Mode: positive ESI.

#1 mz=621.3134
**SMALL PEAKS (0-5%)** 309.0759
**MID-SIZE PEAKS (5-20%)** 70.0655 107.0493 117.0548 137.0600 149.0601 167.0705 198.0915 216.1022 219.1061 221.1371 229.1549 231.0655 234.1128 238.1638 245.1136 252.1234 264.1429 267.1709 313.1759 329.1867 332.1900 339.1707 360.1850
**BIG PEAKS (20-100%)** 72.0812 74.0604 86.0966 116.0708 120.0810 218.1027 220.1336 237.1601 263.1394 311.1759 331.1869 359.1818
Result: Likely formula C30H44N4O10 ([M+H]+, ion C30H45N4O10+). (p = 0.78). Retention time: 183 s.
Peak formulas, by exact mass: 70.0655 = C4H8N+; 72.0812 = C4H10N+; 74.0604 = C3H8NO+; 86.0966 = C5H12N+; 107.0493 = C7H7O+; 116.0708 = C5H10NO2+; 117.0548 = C5H9O3+; 120.0810 = C8H10N+; 137.0600 = C8H9O2+; 149.0601 = C9H9O2+; 167.0705 = C9H11O3+; 198.0915 = C13H12NO+; 216.1022 = C13H14NO2+; 218.1027 = C9H16NO5+; 220.1336 = C13H18NO2+; 229.1549 = C11H21N2O3+; 231.0655 = C13H11O4+; 234.1128 = C13H16NO3+; 237.1601 = C13H21N2O2+; 245.1136 = C10H17N2O5+; 252.1234 = C13H18NO4+; 263.1394 = C14H19N2O3+; 267.1709 = C14H23N2O3+; 309.0759 = C18H13O5+; 311.1759 = C19H23N2O2+; 313.1759 = C15H25N2O5+; 329.1867 = C19H25N2O3+; 331.1869 = C15H27N2O6+; 339.1707 = C20H23N2O3+; 359.1818 = C16H27N2O7+

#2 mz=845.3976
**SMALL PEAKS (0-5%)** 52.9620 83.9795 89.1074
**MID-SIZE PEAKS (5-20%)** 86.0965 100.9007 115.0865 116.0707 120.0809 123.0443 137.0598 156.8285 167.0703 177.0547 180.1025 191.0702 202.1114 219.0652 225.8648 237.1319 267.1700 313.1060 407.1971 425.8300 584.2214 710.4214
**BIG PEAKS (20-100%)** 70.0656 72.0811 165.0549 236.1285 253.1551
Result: Fragments with one fitting formula: 123.0443 C7H7O2+, 120.0809 C8H10N+, 116.0707 C5H10NO2+, 115.0865 C5H11N2O+, 86.0965 C5H12N+, 72.0811 C4H10N+, 70.0656 C4H8N+. Commonly read as 70.0656 (proline immonium), though other structures fit. Retention time: 185 s.

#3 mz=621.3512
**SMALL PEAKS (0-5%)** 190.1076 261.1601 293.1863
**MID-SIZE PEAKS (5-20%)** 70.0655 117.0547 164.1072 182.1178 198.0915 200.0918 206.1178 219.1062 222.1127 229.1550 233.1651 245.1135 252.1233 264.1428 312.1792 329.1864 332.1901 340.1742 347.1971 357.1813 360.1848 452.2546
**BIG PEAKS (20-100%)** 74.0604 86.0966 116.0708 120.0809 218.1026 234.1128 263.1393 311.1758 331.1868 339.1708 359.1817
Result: Fragments with one fitting formula: 164.1072 C10H14NO+, 120.0809 C8H10N+, 117.0547 C5H9O3+, 116.0708 C5H10NO2+, 86.0966 C5H12N+, 74.0604 C3H8NO+, 70.0655 C4H8N+. Commonly read as 120.0809 (phenylalanine immonium), 86.0966 (leucine or isoleucine immonium), though other structures fit. Ranked ion formulas (unconfirmed): C31H49N4O9+ (score 0.10, explains 97%). Retention time: 180 s.

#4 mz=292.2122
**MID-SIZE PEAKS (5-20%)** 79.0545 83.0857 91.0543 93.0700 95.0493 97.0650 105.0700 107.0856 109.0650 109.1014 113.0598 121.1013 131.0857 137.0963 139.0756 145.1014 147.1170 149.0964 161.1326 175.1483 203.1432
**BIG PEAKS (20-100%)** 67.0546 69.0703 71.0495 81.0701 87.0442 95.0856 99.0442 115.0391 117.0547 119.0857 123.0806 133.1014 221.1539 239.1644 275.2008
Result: Tentatively the lipid FA 14:1;O3 (C14H26O5, [M+NH4]+). (p = 0.70). Retention time: 180 s.
Peak formulas, by exact mass: 67.0546 = C5H7+; 69.0703 = C5H9+; 71.0495 = C4H7O+; 79.0545 = C6H7+; 81.0701 = C6H9+; 83.0857 = C6H11+; 87.0442 = C4H7O2+; 91.0543 = C7H7+; 93.0700 = C7H9+; 95.0493 = C6H7O+; 95.0856 = C7H11+; 97.0650 = C6H9O+; 99.0442 = C5H7O2+; 105.0700 = C8H9+; 107.0856 = C8H11+; 109.0650 = C7H9O+; 109.1014 = C8H13+; 113.0598 = C6H9O2+; 115.0391 = C5H7O3+; 117.0547 = C5H9O3+; 119.0857 = C9H11+; 123.0806 = C8H11O+; 131.0857 = C10H11+; 133.1014 = C10H13+; 137.0963 = C9H13O+; 139.0756 = C8H11O2+; 145.1014 = C11H13+; 147.1170 = C11H15+; 149.0964 = C10H13O+; 161.1326 = C12H17+; 175.1483 = C13H19+; 203.1432 = C14H19O+; 221.1539 = C14H21O2+; 239.1644 = C14H23O3+

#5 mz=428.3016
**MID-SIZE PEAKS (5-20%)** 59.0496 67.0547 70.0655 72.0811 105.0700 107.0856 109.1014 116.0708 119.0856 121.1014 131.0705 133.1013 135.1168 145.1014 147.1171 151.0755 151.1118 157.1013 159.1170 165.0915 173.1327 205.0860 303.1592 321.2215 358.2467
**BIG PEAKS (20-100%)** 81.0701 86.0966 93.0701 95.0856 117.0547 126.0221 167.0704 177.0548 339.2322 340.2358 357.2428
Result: Best ion formula, uncertain: C23H42NO6+. A better scan would help confirm this. (p = 0.73). Retention time: 186 s.
Peak formulas, by exact mass: 59.0496 = C3H7O+; 67.0547 = C5H7+; 70.0655 = C4H8N+; 72.0811 = C4H10N+; 81.0701 = C6H9+; 86.0966 = C5H12N+; 93.0701 = C7H9+; 95.0856 = C7H11+; 105.0700 = C8H9+; 107.0856 = C8H11+; 109.1014 = C8H13+; 116.0708 = C5H10NO2+; 117.0547 = C5H9O3+; 119.0856 = C9H11+; 131.0705 = C6H11O3+; 133.1013 = C10H13+; 135.1168 = C10H15+; 145.1014 = C11H13+; 147.1171 = C11H15+; 151.0755 = C9H11O2+; 151.1118 = C10H15O+; 157.1013 = C12H13+; 159.1170 = C12H15+; 165.0915 = C10H13O2+; 167.0704 = C9H11O3+; 173.1327 = C13H17+; 177.0548 = C10H9O3+; 205.0860 = C12H13O3+; 339.2322 = C23H31O2+; 357.2428 = C23H33O3+

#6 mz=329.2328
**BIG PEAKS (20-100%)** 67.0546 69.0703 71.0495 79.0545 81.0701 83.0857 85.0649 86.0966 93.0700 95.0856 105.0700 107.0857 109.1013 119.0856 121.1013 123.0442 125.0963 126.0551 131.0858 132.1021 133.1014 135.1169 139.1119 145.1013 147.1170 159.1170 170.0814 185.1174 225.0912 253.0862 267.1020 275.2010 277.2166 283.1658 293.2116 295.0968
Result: Losses from the precursor: 2 H2O to 293.2116, 3 H2O to 275.2010. Fragments with one fitting formula: 139.1119 C9H15O+, 135.1169 C10H15+, 126.0551 C6H8NO2+, 125.0963 C8H13O+, 123.0442 C7H7O2+, 119.0856 C9H11+, 109.1013 C8H13+, 107.0857 C8H11+, 105.0700 C8H9+, 95.0856 C7H11+, 93.0700 C7H9+, 86.0966 C5H12N+, 85.0649 C5H9O+, 83.0857 C6H11+, 81.0701 C6H9+, 79.0545 C6H7+, 71.0495 C4H7O+, 69.0703 C5H9+, 67.0546 C5H7+. Commonly read as 86.0966 (leucine or isoleucine immonium), though other structures fit. Retention time: 179 s.

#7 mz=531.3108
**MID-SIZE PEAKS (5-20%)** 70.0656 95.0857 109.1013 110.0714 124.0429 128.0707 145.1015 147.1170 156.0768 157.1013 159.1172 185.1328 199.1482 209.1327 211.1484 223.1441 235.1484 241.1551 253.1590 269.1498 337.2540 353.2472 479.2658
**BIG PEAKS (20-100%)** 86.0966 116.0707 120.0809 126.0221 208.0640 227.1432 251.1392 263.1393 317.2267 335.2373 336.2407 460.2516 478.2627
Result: Likely formula C26H43NO7S ([M+NH4]+, ion C26H47N2O7S+). Likely class: Steroids and steroid derivatives. A better scan would help confirm this. (p = 0.90). Retention time: 185 s.
Peak formulas, by exact mass: 70.0656 = C4H8N+; 86.0966 = C5H12N+; 95.0857 = C7H11+; 109.1013 = C8H13+; 116.0707 = C5H10NO2+; 120.0809 = C8H10N+; 124.0429 = C3H10NO2S+; 126.0221 = C2H8NO3S+; 128.0707 = C6H10NO2+; 145.1015 = C11H13+; 147.1170 = C11H15+; 157.1013 = C12H13+; 159.1172 = C12H15+; 185.1328 = C14H17+; 199.1482 = C15H19+; 208.0640 = C7H14NO4S+; 211.1484 = C16H19+; 223.1441 = C12H19N2O2+; 227.1432 = C16H19O+; 241.1551 = C12H21N2O3+; 251.1392 = C13H19N2O3+; 263.1393 = C14H19N2O3+; 269.1498 = C13H21N2O4+; 337.2540 = C24H33O+; 460.2516 = C26H38NO4S+; 478.2627 = C26H40NO5S+

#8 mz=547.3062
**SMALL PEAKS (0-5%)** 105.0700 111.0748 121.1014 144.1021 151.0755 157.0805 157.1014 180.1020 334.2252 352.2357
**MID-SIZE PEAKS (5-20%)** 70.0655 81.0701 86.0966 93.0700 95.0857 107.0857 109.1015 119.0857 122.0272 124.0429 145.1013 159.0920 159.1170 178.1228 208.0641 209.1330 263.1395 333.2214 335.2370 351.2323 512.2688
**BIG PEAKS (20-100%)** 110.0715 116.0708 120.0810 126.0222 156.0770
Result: Best ion formula, uncertain: C26H47N2O8S+. (p = 0.54). Retention time: 181 s.
Chance of each structure for C26H43NO8S [M+NH4]+: CC(C=CC(=O)NCCS(=O)(=O)O)C1CCC2C3C(O)C(O)C4CC(O)CCC4(C)C3CC(O)C12C (0.14); none of these (0.86)
Peak formulas, by exact mass: 70.0655 = C4H8N+; 81.0701 = C6H9+; 86.0966 = C5H12N+; 93.0700 = C7H9+; 95.0857 = C7H11+; 105.0700 = C8H9+; 107.0857 = C8H11+; 109.1015 = C8H13+; 116.0708 = C5H10NO2+; 119.0857 = C9H11+; 120.0810 = C8H10N+; 122.0272 = C3H8NO2S+; 124.0429 = C3H10NO2S+; 126.0222 = C2H8NO3S+; 144.1021 = C7H14NO2+; 145.1013 = C11H13+; 151.0755 = C9H11O2+; 157.1014 = C12H13+; 159.0920 = C10H11N2+; 159.1170 = C12H15+; 178.1228 = C11H16NO+; 180.1020 = C10H14NO2+; 208.0641 = C7H14NO4S+; 263.1395 = C14H19N2O3+; 512.2688 = C26H42NO7S+

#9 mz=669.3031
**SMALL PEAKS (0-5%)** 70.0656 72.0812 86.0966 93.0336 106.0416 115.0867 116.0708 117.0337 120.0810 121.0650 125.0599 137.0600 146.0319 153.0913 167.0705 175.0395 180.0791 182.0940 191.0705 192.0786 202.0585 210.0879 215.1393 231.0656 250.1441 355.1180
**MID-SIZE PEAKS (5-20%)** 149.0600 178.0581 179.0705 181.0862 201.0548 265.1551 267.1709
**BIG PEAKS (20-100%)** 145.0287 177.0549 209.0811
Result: Best ion formula, uncertain: C35H45N2O11+. (p = 0.78). Retention time: 182 s.
Peak formulas, by exact mass: 72.0812 = C4H10N+; 86.0966 = C5H12N+; 145.0287 = C9H5O2+; 149.0600 = C9H9O2+; 167.0705 = C9H11O3+; 177.0549 = C10H9O3+; 179.0705 = C10H11O3+; 181.0862 = C10H13O3+; 201.0548 = C12H9O3+; 209.0811 = C11H13O4+; 265.1551 = C14H21N2O3+; 267.1709 = C14H23N2O3+

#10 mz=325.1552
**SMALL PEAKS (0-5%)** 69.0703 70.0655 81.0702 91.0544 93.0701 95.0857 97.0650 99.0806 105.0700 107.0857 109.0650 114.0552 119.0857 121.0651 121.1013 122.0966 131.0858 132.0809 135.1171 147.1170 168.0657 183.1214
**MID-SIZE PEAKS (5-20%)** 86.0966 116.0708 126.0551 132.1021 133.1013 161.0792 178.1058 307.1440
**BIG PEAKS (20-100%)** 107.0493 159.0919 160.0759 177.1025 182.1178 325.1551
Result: Tentatively O=C(CCc1ccc(O)cc1)NCCc1c[nH]c2ccc(O)cc12 (C19H20N2O3, [M+H]+). Likely class: Indoles and derivatives. (p = 0.56). Retention time: 180 s.
Chance of each structure for C19H20N2O3 [M+H]+: O=C(CCc1ccc(O)cc1)NCCc1c[nH]c2ccc(O)cc12 (0.56); none of these (0.44)
Peak formulas, by exact mass: 86.0966 = C5H12N+; 107.0493 = C7H7O+; 114.0552 = C5H8NO2+; 116.0708 = C5H10NO2+; 126.0551 = C6H8NO2+; 132.1021 = C6H14NO2+; 133.1013 = C10H13+; 135.1171 = C10H15+; 159.0919 = C10H11N2+; 160.0759 = C10H10NO+; 177.1025 = C10H13N2O+; 182.1178 = C10H16NO2+; 307.1440 = C19H19N2O2+; 325.1551 = C19H21N2O3+ (precursor)

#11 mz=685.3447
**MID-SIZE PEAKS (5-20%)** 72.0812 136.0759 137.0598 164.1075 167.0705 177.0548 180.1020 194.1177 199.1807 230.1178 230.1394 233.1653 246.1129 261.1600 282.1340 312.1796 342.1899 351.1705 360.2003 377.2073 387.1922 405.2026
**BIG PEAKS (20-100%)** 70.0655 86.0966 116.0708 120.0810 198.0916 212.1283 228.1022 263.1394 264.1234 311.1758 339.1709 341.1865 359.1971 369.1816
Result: Best ion formula, uncertain: C35H49N4O10+. (p = 0.52). Retention time: 184 s.
Peak formulas, by exact mass: 70.0655 = C4H8N+; 72.0812 = C4H10N+; 86.0966 = C5H12N+; 116.0708 = C5H10NO2+; 120.0810 = C8H10N+; 136.0759 = C8H10NO+; 137.0598 = C8H9O2+; 164.1075 = C10H14NO+; 167.0705 = C9H11O3+; 177.0548 = C10H9O3+; 180.1020 = C10H14NO2+; 194.1177 = C11H16NO2+; 198.0916 = C13H12NO+; 199.1807 = C11H23N2O+; 212.1283 = C11H18NO3+; 228.1022 = C14H14NO2+; 230.1178 = C14H16NO2+; 230.1394 = C11H20NO4+; 233.1653 = C14H21N2O+; 246.1129 = C14H16NO3+; 261.1600 = C15H21N2O2+; 263.1394 = C14H19N2O3+; 264.1234 = C14H18NO4+; 282.1340 = C14H20NO5+; 311.1758 = C19H23N2O2+; 339.1709 = C20H23N2O3+; 341.1865 = C20H25N2O3+; 351.1705 = C21H23N2O3+; 359.1971 = C20H27N2O4+; 369.1816 = C21H25N2O4+; 377.2073 = C20H29N2O5+; 387.1922 = C21H27N2O5+; 405.2026 = C21H29N2O6+

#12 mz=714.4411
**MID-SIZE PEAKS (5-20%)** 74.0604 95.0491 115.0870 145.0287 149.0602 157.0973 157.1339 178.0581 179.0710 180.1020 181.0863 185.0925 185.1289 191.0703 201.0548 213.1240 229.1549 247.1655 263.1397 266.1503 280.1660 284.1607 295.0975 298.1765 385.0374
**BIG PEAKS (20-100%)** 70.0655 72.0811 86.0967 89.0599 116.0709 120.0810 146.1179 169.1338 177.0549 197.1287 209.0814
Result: Fragments with one fitting formula: 169.1338 C9H17N2O+, 157.1339 C8H17N2O+, 157.0973 C7H13N2O2+, 146.1179 C7H16NO2+, 120.0810 C8H10N+, 116.0709 C5H10NO2+, 115.0870 C5H11N2O+, 95.0491 C6H7O+, 89.0599 C4H9O2+, 86.0967 C5H12N+, 74.0604 C3H8NO+, 72.0811 C4H10N+, 70.0655 C4H8N+. Commonly read as 120.0810 (phenylalanine immonium), 89.0599 (polyethylene glycol unit), 86.0967 (leucine or isoleucine immonium), though other structures fit. Retention time: 182 s.

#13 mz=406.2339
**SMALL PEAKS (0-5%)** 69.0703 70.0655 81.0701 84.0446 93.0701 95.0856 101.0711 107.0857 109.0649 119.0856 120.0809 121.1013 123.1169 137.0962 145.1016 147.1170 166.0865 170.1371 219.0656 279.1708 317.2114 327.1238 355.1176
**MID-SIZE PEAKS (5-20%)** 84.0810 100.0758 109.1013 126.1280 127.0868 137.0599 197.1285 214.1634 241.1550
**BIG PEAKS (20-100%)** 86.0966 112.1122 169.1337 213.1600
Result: Likely formula C21H31N3O5 ([M+H]+, ion C21H32N3O5+). (p = 0.78). Retention time: 183 s.
Peak formulas, by exact mass: 81.0701 = C6H9+; 84.0810 = C5H10N+; 86.0966 = C5H12N+; 95.0856 = C7H11+; 100.0758 = C5H10NO+; 107.0857 = C8H11+; 109.1013 = C8H13+; 112.1122 = C7H14N+; 123.1169 = C9H15+; 126.1280 = C8H16N+; 127.0868 = C6H11N2O+; 137.0599 = C8H9O2+; 169.1337 = C9H17N2O+; 197.1285 = C10H17N2O2+; 213.1600 = C11H21N2O2+; 241.1550 = C12H21N2O3+; 279.1708 = C15H23N2O3+

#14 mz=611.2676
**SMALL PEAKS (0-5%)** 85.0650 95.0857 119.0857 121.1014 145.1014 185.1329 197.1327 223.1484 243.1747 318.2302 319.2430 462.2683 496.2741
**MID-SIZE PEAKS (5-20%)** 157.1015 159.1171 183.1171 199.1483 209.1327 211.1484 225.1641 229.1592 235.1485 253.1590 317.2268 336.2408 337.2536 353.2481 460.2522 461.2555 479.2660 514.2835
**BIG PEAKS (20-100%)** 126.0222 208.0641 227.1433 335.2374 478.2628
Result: Likely formula C26H43NO10S2 ([M+NH4]+, ion C26H47N2O10S2+). Likely class: Steroids and steroid derivatives. (p = 0.82). Retention time: 182 s.
Peak formulas, by exact mass: 85.0650 = C5H9O+; 95.0857 = C7H11+; 126.0222 = C2H8NO3S+; 157.1015 = C12H13+; 159.1171 = C12H15+; 183.1171 = C14H15+; 185.1329 = C14H17+; 197.1327 = C15H17+; 199.1483 = C15H19+; 208.0641 = C7H14NO4S+; 211.1484 = C16H19+; 225.1641 = C17H21+; 227.1433 = C16H19O+; 229.1592 = C16H21O+; 243.1747 = C17H23O+; 319.2430 = C24H31+; 337.2536 = C24H33O+; 514.2835 = C26H44NO7S+

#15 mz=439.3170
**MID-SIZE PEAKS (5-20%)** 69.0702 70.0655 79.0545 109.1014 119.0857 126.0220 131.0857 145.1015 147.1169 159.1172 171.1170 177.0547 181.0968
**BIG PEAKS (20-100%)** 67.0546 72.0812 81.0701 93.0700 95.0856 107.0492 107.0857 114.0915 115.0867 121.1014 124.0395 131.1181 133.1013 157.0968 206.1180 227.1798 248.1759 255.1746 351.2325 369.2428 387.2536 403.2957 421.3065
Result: Likely formula C24H42N2O5 ([M+H]+, ion C24H43N2O5+). A better scan would help confirm this. (p = 0.81). Retention time: 186 s.
Peak formulas, by exact mass: 67.0546 = C5H7+; 69.0702 = C5H9+; 70.0655 = C4H8N+; 72.0812 = C4H10N+; 79.0545 = C6H7+; 81.0701 = C6H9+; 93.0700 = C7H9+; 95.0856 = C7H11+; 107.0492 = C7H7O+; 107.0857 = C8H11+; 109.1014 = C8H13+; 114.0915 = C6H12NO+; 115.0867 = C5H11N2O+; 119.0857 = C9H11+; 124.0395 = C6H6NO2+; 131.0857 = C10H11+; 131.1181 = C6H15N2O+; 133.1013 = C10H13+; 145.1015 = C11H13+; 147.1169 = C11H15+; 157.0968 = C7H13N2O2+; 159.1172 = C12H15+; 171.1170 = C13H15+; 177.0547 = C10H9O3+; 181.0968 = C9H13N2O2+; 206.1180 = C12H16NO2+; 227.1798 = C17H23+; 403.2957 = C24H39N2O3+; 421.3065 = C24H41N2O4+

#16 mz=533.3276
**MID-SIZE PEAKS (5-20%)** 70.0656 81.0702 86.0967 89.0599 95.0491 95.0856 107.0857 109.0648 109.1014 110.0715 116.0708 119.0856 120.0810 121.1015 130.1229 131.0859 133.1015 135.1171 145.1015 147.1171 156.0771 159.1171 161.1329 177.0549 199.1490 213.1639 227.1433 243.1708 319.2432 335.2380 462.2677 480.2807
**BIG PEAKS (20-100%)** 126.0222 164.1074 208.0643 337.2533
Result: Best ion formula, uncertain: C26H49N2O7S+. Likely class: Steroids and steroid derivatives. (p = 0.55). Retention time: 182 s.
Peak formulas, by exact mass: 70.0656 = C4H8N+; 81.0702 = C6H9+; 86.0967 = C5H12N+; 95.0491 = C6H7O+; 95.0856 = C7H11+; 107.0857 = C8H11+; 109.0648 = C7H9O+; 109.1014 = C8H13+; 116.0708 = C5H10NO2+; 119.0856 = C9H11+; 120.0810 = C8H10N+; 126.0222 = C2H8NO3S+; 130.1229 = C7H16NO+; 131.0859 = C10H11+; 133.1015 = C10H13+; 135.1171 = C10H15+; 145.1015 = C11H13+; 147.1171 = C11H15+; 159.1171 = C12H15+; 161.1329 = C12H17+; 164.1074 = C10H14NO+; 177.0549 = C10H9O3+; 199.1490 = C15H19+; 208.0643 = C7H14NO4S+; 213.1639 = C16H21+; 227.1433 = C16H19O+; 243.1708 = C12H23N2O3+; 319.2432 = C24H31+; 335.2380 = C24H31O+; 462.2677 = C26H40NO4S+

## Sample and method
Species: Mus musculus
MS platform: Q Exactive
Study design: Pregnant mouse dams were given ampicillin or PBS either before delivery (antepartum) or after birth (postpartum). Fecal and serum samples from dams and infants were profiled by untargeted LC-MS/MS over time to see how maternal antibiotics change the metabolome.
Material: feces
Method: C18 positive mode DDA Q Exactive
Dataset: Maternal Infant Mouse Antibiotics
Tags: antibiotics, milk
